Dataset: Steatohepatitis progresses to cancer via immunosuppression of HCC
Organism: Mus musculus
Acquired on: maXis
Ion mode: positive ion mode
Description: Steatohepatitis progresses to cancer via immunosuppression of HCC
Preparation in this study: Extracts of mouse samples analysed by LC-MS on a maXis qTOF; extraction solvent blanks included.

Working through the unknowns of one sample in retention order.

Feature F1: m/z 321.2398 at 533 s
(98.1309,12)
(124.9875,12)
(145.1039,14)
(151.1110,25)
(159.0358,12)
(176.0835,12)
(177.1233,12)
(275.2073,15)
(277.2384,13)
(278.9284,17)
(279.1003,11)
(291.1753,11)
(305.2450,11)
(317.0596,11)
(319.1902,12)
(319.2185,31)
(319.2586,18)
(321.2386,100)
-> Tentative composition C20H33O3+. A better scan would help confirm this. Much of the strong signal is not assigned to this ion.

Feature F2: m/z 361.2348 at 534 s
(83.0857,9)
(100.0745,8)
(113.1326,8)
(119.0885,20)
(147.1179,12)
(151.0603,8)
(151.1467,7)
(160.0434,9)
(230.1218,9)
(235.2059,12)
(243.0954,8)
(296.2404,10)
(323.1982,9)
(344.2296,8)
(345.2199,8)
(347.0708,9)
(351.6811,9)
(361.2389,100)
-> Tentative composition C22H33O4+. A better scan would help confirm this.

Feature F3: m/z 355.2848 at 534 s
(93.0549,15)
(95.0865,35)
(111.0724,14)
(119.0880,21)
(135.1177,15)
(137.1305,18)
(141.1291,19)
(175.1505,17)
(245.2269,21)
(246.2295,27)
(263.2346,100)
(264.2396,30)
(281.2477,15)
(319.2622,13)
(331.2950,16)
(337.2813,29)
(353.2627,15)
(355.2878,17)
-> Tentatively the lipid MG 18:2 (C21H38O4, [M+H]+). Much of the strong signal is not assigned to this ion.

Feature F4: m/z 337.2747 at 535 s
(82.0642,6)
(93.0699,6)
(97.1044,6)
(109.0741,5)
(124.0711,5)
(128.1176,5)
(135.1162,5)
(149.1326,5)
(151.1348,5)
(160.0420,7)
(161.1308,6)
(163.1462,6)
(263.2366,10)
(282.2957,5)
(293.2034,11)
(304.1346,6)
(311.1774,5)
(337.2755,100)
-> Composition C21H37O3+; not identified further. A better scan would help confirm this.

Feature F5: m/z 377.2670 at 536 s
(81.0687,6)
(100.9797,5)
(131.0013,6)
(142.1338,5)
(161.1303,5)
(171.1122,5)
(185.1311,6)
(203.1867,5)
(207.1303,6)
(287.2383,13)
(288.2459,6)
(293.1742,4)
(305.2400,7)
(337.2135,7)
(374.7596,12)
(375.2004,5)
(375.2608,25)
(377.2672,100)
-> Tentative composition C23H37O4+. A better scan would help confirm this.

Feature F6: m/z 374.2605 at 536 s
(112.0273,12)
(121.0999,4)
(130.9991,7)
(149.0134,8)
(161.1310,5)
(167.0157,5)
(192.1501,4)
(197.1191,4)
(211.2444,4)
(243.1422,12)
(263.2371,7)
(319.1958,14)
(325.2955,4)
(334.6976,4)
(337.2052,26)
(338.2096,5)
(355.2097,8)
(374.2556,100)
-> Not annotated.

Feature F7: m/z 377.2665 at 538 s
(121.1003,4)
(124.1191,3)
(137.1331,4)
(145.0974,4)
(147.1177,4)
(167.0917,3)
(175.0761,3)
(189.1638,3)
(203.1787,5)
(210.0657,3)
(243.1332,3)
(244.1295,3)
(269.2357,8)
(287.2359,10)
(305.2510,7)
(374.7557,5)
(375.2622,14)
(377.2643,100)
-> By mass alone: 137.1331 C10H17+.

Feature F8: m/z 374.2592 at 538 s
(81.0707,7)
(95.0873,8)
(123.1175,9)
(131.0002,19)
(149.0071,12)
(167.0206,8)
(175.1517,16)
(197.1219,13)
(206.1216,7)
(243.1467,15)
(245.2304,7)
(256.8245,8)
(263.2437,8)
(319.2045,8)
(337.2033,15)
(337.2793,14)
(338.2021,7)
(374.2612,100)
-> By mass alone: 123.1175 C9H15+, 81.0707 C6H9+.

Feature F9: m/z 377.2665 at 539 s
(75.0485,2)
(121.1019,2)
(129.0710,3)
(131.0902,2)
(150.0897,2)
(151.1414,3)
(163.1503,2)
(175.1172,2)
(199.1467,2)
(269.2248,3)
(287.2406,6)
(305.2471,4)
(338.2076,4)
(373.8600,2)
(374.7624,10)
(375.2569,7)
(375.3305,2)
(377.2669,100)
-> Tentative composition C23H37O4+. A better scan would help confirm this.

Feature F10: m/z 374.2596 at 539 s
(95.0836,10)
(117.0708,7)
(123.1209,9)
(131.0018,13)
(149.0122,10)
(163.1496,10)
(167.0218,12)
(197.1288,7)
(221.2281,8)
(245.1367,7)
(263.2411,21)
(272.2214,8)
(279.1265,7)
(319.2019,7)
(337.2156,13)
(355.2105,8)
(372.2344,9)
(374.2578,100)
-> By mass alone: 163.1496 C12H19+.

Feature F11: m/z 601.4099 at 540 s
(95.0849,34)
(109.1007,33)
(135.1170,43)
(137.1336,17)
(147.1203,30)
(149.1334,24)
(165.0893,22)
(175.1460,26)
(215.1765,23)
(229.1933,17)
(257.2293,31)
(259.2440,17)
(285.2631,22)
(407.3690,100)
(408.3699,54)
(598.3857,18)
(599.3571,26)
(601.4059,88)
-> Tentative composition C36H57O7+. Estimated probability 0.84.
Peak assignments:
601.4059: C36H57O7+ (precursor)
407.3690: C30H47+
259.2440: C19H31+
229.1933: C17H25+
165.0893: C10H13O2+
149.1334: C11H17+
137.1336: C10H17+
135.1170: C10H15+
109.1007: C8H13+
95.0849: C7H11+

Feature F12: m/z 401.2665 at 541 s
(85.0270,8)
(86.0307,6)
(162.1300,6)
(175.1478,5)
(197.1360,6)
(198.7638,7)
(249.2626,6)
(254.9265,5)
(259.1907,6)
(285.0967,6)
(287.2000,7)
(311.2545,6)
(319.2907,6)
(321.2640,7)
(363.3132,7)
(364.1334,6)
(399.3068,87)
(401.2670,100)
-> Tentative composition C23H38NaO4+. A better scan would help confirm this.

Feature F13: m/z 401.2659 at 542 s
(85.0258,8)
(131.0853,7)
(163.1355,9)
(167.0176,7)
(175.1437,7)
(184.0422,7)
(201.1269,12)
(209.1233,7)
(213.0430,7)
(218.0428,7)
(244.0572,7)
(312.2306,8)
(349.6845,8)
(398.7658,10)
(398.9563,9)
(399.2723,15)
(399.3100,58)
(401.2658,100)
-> Tentative composition C23H38NaO4+. A better scan would help confirm this.

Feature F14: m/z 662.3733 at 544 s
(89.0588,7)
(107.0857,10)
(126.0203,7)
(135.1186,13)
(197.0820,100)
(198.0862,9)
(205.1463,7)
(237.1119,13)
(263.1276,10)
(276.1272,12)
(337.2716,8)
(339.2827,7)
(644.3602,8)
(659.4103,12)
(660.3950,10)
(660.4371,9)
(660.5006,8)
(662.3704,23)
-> By mass alone: 107.0857 C8H11+, 89.0588 C4H9O2+.

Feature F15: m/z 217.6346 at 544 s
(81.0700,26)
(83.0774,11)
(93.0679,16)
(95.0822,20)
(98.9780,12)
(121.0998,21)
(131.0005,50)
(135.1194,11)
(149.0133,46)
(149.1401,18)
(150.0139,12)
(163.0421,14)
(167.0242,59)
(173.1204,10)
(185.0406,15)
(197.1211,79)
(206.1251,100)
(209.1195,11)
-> Unknown.
